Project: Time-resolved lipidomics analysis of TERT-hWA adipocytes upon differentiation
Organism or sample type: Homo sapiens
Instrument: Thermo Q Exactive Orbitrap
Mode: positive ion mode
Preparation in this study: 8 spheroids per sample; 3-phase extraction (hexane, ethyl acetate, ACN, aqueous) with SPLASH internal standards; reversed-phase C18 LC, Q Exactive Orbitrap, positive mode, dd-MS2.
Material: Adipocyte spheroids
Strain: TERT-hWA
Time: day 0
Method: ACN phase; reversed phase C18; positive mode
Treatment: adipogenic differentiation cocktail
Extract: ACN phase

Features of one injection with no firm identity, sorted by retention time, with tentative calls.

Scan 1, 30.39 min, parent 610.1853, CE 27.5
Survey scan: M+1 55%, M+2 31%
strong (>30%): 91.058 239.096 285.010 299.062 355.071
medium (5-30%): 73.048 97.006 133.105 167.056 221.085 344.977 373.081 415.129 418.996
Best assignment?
Reads as siloxane background ion. (p = 0.95)

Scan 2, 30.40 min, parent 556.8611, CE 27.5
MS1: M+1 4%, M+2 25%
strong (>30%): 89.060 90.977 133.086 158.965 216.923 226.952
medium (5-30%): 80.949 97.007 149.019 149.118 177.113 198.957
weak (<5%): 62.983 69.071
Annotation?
Reads as inorganic or metal-containing ion. (p = 0.80)

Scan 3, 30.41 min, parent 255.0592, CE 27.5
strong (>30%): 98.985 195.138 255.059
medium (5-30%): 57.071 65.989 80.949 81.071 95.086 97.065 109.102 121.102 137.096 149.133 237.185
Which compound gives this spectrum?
No annotation. The spectrum may be mixed.

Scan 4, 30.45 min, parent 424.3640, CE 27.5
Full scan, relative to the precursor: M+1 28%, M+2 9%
strong (>30%): 89.060 133.086 239.149 [C10H23O6+]
medium (5-30%): 62.983 97.007 102.128 107.071 [C4H11O3+] 149.118 [C7H17O3+] 151.097 [C6H15O4+] 158.965 177.113 195.123 [C8H19O5+]
weak (<5%): 87.081 [C5H11O+] 90.978
Best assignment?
[M+NH4]+ of C22H46O6; probably Laureth-5, CCCCCCCCCCCCOCCOCCOCCOCCOCCO or a near isomer. Likely class: Organooxygen compounds. (p = 0.75).
Candidates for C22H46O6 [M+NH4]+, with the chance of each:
- Laureth-5, CCCCCCCCCCCCOCCOCCOCCOCCOCCO: 0.47
- CCCCCCCCCCC(C)OCCOCCOCCOCCOCCO: 0.17
- CCCCCCCCCC(CC)OCCOCCOCCOCCOCCO: 0.09
- CCCCCCCC(CCCC)OCCOCCOCCOCCOCCO: 0.04
- not listed: 0.23

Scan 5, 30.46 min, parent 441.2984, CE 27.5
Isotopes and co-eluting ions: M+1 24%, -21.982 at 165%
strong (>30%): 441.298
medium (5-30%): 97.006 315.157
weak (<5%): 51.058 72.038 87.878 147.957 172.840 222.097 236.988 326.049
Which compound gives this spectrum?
Ion formula probably C26H42NaO4+. A better scan would help confirm this.

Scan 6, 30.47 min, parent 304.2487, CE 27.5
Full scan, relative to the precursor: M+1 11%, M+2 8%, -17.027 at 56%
strong (>30%): 111.117 [C8H15+]
medium (5-30%): 69.071 [C5H9+] 199.170 [C12H23O2+]
weak (<5%): 82.946 203.128 286.959
Annotation?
Likely 2,2,4-Trimethyl-1,3-pentadienol diisobutyrate, CC(C)C(=O)OCC(C)(C)C(OC(=O)C(C)C)C(C)C (C16H30O4, [M+NH4]+). Likely class: Carboxylic acids and derivatives. (p = 0.88).
Candidates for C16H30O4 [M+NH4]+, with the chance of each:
- 2,2,4-Trimethyl-1,3-pentadienol diisobutyrate, CC(C)C(=O)OCC(C)(C)C(OC(=O)C(C)C)C(C)C: 0.88
- (3-butanoyloxy-2,2,4-trimethylpentyl) butanoate, CCCC(=O)OCC(C)(C)C(OC(=O)CCC)C(C)C: 0.04
- not listed: 0.08

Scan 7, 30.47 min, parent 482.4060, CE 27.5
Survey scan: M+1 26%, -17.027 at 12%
strong (>30%): 89.060 133.086
medium (5-30%): 90.977 107.071 [C4H11O3+] 149.118 [C7H17O3+] 177.113 195.123 [C8H19O5+] 218.920 239.150 [C10H23O6+] 283.176 [C12H27O7+]
weak (<5%): 69.071 97.006 97.009 158.964
Annotation?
Likely formula C25H52O7 ([M+NH4]+, ion C25H56NO7+). Likely class: Organooxygen compounds. (p = 0.90).
Candidates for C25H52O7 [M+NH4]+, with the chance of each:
- CCCCCCCCCCCCCOCCOCCOCCOCCOCCOCCO: 0.27
- CCCCCCCCCCCC(C)OCCOCCOCCOCCOCCOCCO (in silico): 0.08
- not listed: 0.65

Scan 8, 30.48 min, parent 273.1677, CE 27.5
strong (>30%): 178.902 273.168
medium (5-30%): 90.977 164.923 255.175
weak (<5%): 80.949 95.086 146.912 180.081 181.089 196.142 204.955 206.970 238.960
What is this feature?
Composition C12H26NaO5+; not identified further. Another ion of the same compound would help confirm this. The spectrum may be mixed.

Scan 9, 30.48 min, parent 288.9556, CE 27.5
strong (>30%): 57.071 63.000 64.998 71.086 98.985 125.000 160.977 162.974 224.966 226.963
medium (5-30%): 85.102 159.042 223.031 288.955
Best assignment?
Unknown. The spectrum may be mixed.

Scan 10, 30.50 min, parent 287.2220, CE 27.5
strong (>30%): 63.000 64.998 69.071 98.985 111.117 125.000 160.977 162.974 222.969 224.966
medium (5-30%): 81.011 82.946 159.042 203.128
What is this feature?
Likely formula C16H30O4 ([M+H]+, ion C16H31O4+). Some main peaks are unassigned, so the spectrum may be mixed. The spectrum may be mixed.

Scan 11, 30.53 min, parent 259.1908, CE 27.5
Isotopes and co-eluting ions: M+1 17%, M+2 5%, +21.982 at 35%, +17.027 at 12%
strong (>30%): 101.060 [C5H9O2+] 111.045 [C6H7O2+] 129.019 129.055 [C6H9O3+] 147.065 [C6H11O4+]
medium (5-30%): 57.071 [C4H9+] 97.007 171.102 [C9H15O3+ (C5H12O lost)] 185.118 [C10H17O3+ (C4H10O lost)] 189.112 [C9H17O4+ (C5H10 lost)] 245.175 [C13H25O4+ (CH2 lost)]
weak (<5%): 71.086 83.050 167.073
Annotation?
Likely formula C14H26O4 ([M+H]+, ion C14H27O4+). Likely class: Fatty Acyls. (p = 1.00).
Candidates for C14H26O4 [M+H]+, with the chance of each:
- Diisobutyl adipate, CC(C)COC(=O)CCCCC(=O)OCC(C)C: 0.30
- dibutyladipate, CCCCOC(=O)CCCCC(=O)OCCCC: 0.21
- not listed: 0.49

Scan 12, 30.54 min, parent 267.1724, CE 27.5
strong (>30%): 98.985 [H4O4P+]
medium (5-30%): 95.086 [C7H11+] 155.047 [C4H12O4P+] 159.042 189.164 203.180 209.079 231.175 249.185
weak (<5%): 80.949 109.102 [C8H13+] 147.117 [C11H15+] 163.148 [C12H19+] 213.165
Which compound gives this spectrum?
Tentatively Tributyl phosphate, CCCCOP(=O)(OCCCC)OCCCC (C12H27O4P, [M+H]+). A better scan would help confirm this. (p = 0.54) The spectrum may be mixed.
Candidates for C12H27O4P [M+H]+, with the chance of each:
- Tributyl phosphate, CCCCOP(=O)(OCCCC)OCCCC: 0.54
- Triisobutyl phosphate, CC(C)COP(=O)(OCC(C)C)OCC(C)C: 0.06
- not listed: 0.40

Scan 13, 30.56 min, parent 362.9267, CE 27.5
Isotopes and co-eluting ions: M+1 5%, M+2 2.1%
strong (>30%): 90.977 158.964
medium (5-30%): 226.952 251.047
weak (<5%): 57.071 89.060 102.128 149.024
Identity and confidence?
Reads as salt cluster ion (C5H5O10Na6+). (p = 0.94)

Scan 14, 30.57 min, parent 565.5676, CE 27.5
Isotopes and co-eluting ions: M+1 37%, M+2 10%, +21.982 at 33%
strong (>30%): 282.280 [C18H36NO+] 299.306 [C18H39N2O+] 310.311 [C20H40NO+]
medium (5-30%): 97.006 281.296 [C18H37N2+] 309.327 [C20H41N2+] 327.338 [C20H43N2O+]
weak (<5%): 92.106 104.074 131.009 216.923 218.921 226.952 565.568 [precursor]
Best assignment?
[M+H]+ of C36H72N2O2; probably N-[2-(hexadecanoylamino)ethyl]octadecanamide, CCCCCCCCCCCCCCCCCC(=O)NCCNC(=O)CCCCCCCCCCCCCCC or a near isomer. Likely class: Fatty Acyls. (p = 0.73).
Candidates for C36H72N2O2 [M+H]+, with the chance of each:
- N-[2-(hexadecanoylamino)ethyl]octadecanamide, CCCCCCCCCCCCCCCCCC(=O)NCCNC(=O)CCCCCCCCCCCCCCC: 0.73
- not listed: 0.27

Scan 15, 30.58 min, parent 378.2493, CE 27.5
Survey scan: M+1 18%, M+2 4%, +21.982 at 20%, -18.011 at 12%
strong (>30%): 129.019 [C5H5O4+] 185.081 [C9H13O4+]
medium (5-30%): 57.071 [C4H9+] 73.029 [C3H5O2+] 80.949 89.060 [C4H9O2+] 97.007 99.045 [C5H7O2+] 102.128 151.097 [C6H15O4+] 157.014 [C6H5O5+] 245.139 [C12H21O5+] 259.154 [C13H23O5+]
weak (<5%): 59.050 [C3H7O+]
Which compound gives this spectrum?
Likely Tributyl citrate, CCCCOC(=O)CC(O)(CC(=O)OCCCC)C(=O)OCCCC (C18H32O7, [M+NH4]+). Likely class: Carboxylic acids and derivatives. (p = 0.78).
Candidates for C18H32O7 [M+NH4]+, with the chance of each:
- Tributyl citrate, CCCCOC(=O)CC(O)(CC(=O)OCCCC)C(=O)OCCCC: 0.78
- tris(2-methylpropyl) 2-hydroxypropane-1,2,3-tricarboxylate, CC(C)COC(=O)CC(O)(CC(=O)OCC(C)C)C(=O)OCC(C)C: 0.05
- not listed: 0.17

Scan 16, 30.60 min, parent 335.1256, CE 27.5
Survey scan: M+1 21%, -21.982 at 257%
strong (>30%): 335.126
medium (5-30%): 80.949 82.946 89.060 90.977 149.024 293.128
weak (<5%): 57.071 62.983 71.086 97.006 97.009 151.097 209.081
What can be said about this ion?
Composition C19H20NaO4+; not identified further. Another ion of the same compound would help confirm this.

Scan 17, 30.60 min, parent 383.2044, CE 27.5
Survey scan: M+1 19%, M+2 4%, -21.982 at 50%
strong (>30%): 383.205 [precursor]
medium (5-30%): 327.142 [C14H24NaO7+ (C4H8 lost)]
weak (<5%): 80.949 91.055 [C7H7+] 95.086 [C7H11+] 95.998 97.007 112.947 113.060 [C6H9O2+] 121.063 [C6H10NaO+] 123.042 [C5H8NaO2+] 267.121 [C12H20NaO5+] 281.136 [C13H22NaO5+] 341.094
Best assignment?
Likely Tributyl citrate, CCCCOC(=O)CC(O)(CC(=O)OCCCC)C(=O)OCCCC (C18H32O7, [M+Na]+). Likely class: Carboxylic acids and derivatives. (p = 0.84).
Candidates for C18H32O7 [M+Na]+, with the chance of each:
- Tributyl citrate, CCCCOC(=O)CC(O)(CC(=O)OCCCC)C(=O)OCCCC: 0.84
- tris(2-methylpropyl) 2-hydroxypropane-1,2,3-tricarboxylate, CC(C)COC(=O)CC(O)(CC(=O)OCC(C)C)C(=O)OCC(C)C: 0.05
- not listed: 0.11

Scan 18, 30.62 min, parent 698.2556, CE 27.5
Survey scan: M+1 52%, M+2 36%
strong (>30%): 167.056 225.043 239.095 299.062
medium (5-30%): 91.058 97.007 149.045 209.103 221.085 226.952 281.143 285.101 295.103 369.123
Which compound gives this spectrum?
Reads as siloxane background ion. (p = 0.95)

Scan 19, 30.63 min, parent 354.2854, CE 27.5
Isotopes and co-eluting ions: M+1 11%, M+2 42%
strong (>30%): 103.076 [C5H11O2+]
medium (5-30%): 59.050 [C3H7O+] 80.949 82.946 87.045 [C4H7O2+] 88.113 90.977 97.009 102.128 158.964
weak (<5%): 97.006 101.097 [C6H13O+] 119.071 [C5H11O3+] 175.133
Best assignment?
Tentatively CCCCOCCOCCOCOCCOCCOCCCC (C17H36O6, [M+NH4]+). (p = 0.61).
Candidates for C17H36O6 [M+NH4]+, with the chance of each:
- CCCCOCCOCCOCOCCOCCOCCCC: 0.61
- not listed: 0.39

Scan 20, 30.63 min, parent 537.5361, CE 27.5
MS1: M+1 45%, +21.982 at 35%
strong (>30%): 281.296 [C18H37N2+] 282.280 [C18H36NO+] 299.306 [C18H39N2O+]
medium (5-30%): 299.062 300.063
weak (<5%): 91.058 97.007 167.056 223.064
Best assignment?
[M+H]+ of C34H68N2O2; probably N-[2-(hexadecanoylamino)ethyl]hexadecanamide, CCCCCCCCCCCCCCCC(=O)NCCNC(=O)CCCCCCCCCCCCCCC or a near isomer. Likely class: Fatty Acyls. (p = 0.72).
Candidates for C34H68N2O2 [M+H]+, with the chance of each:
- N-[2-(hexadecanoylamino)ethyl]hexadecanamide, CCCCCCCCCCCCCCCC(=O)NCCNC(=O)CCCCCCCCCCCCCCC: 0.72
- 2-hexyl-N-[2-(2-hexyldecanoylamino)ethyl]decanamide, CCCCCCCCC(CCCCCC)C(=O)NCCNC(=O)C(CCCCCC)CCCCCCCC: 0.04
- not listed: 0.24

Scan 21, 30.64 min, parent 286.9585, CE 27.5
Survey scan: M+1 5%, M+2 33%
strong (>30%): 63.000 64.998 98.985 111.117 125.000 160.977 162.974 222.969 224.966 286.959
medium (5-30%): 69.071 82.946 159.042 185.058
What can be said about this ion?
Tris(2-chloroethyl) phosphate, O=P(OCCCl)(OCCCl)OCCCl; C6H12Cl3O4P, [M+H]+. No standard was run. What was isolated is the M+2 isotope of that ion. (p = 0.92)

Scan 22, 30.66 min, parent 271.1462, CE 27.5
strong (>30%): 57.071 [C4H9+] 159.021 [C6H8O3P+]
medium (5-30%): 66.083 95.086 [C7H11+] 135.003 197.079 215.084 [C10H16O3P+ (C4H8 lost)] 219.079 254.113
weak (<5%): 97.007 109.102 113.060 123.042 176.908
Best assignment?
Likely formula C14H23O3P ([M+H]+, ion C14H24O3P+). Likely class: Benzene and substituted derivatives. A better scan would help confirm this. (p = 0.81) The spectrum may be mixed.
Candidates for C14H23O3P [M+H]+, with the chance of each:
- (2,4-ditert-butylphenyl) dihydrogen phosphite, CC(C)(C)c1ccc(OP(O)O)c(C(C)(C)C)c1: 0.29
- not listed: 0.71

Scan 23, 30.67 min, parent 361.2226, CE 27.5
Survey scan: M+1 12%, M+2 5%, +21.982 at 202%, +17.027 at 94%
strong (>30%): 129.019 [C5H5O4+] 185.081 [C9H13O4+]
medium (5-30%): 157.014 [C6H5O5+] 245.139 [C12H21O5+]
weak (<5%): 57.071 80.949 97.008 189.076
Identity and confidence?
Likely Tributyl citrate, CCCCOC(=O)CC(O)(CC(=O)OCCCC)C(=O)OCCCC (C18H32O7, [M+H]+). Likely class: Carboxylic acids and derivatives. (p = 0.82).
Candidates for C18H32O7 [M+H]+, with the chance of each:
- Tributyl citrate, CCCCOC(=O)CC(O)(CC(=O)OCCCC)C(=O)OCCCC: 0.82
- tris(2-methylpropyl) 2-hydroxypropane-1,2,3-tricarboxylate, CC(C)COC(=O)CC(O)(CC(=O)OCC(C)C)C(=O)OCC(C)C: 0.05
- not listed: 0.13

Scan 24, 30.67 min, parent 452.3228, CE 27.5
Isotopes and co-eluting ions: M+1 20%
strong (>30%): 89.060 [C4H9O2+] 133.086 [C6H13O3+] 145.123 [C8H17O2+] 155.071 [C8H11O3+] 163.133 [C8H19O3+] 239.149 [C10H23O6+]
medium (5-30%): 97.007 107.071 [C4H11O3+] 149.118 [C7H17O3+] 151.097 [C6H15O4+] 177.113 [C8H17O4+] 217.107 [C10H17O5+] 261.134 317.196
Annotation?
Likely Bis[2-(2-butoxyethoxy)ethyl] hexandioate, CCCCOCCOCCOC(=O)CCCCC(=O)OCCOCCOCCCC (C22H42O8, [M+NH4]+). (p = 0.72).
Candidates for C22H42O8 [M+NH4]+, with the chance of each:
- Bis[2-(2-butoxyethoxy)ethyl] hexandioate, CCCCOCCOCCOC(=O)CCCCC(=O)OCCOCCOCCCC: 0.72
- not listed: 0.28

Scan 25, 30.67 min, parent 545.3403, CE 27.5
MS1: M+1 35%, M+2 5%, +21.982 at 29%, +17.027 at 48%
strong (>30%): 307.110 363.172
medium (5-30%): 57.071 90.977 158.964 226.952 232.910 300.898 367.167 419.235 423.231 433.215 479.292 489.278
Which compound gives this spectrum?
Formula candidates: C32H50O5P+ (59% of fragment height).

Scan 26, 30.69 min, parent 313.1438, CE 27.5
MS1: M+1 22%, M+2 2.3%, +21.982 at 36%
strong (>30%): 91.055 [C7H7+] 149.024 [C8H5O3+]
medium (5-30%): 159.021 209.081 [C11H13O4+] 215.084
weak (<5%): 57.071 59.050 191.071 [C11H11O3+] 275.141
Annotation?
[M+H]+ of C19H20O4; probably Benzyl butyl phthalate, CCCCOC(=O)c1ccccc1C(=O)OCc1ccccc1 or a near isomer. Likely class: Benzene and substituted derivatives. (p = 0.83).
Candidates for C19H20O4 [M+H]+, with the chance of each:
- Benzyl butyl phthalate, CCCCOC(=O)c1ccccc1C(=O)OCc1ccccc1: 0.83
- not listed: 0.17

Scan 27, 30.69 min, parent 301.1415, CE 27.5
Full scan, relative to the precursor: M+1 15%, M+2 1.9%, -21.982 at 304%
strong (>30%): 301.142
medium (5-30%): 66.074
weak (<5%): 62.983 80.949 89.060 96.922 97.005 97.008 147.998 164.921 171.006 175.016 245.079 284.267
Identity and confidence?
Ion formula probably C16H22NaO4+. A better scan would help confirm this.

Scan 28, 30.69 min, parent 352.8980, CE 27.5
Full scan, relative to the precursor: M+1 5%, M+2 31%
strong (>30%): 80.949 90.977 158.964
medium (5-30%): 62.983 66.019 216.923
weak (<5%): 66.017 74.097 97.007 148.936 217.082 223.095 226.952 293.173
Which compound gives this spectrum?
Reads as inorganic or metal-containing ion. (p = 0.80)

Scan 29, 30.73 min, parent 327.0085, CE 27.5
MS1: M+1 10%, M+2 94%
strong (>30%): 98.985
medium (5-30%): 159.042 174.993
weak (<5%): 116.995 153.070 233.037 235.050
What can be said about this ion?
Ion formula probably C9H19Cl3O4P+.
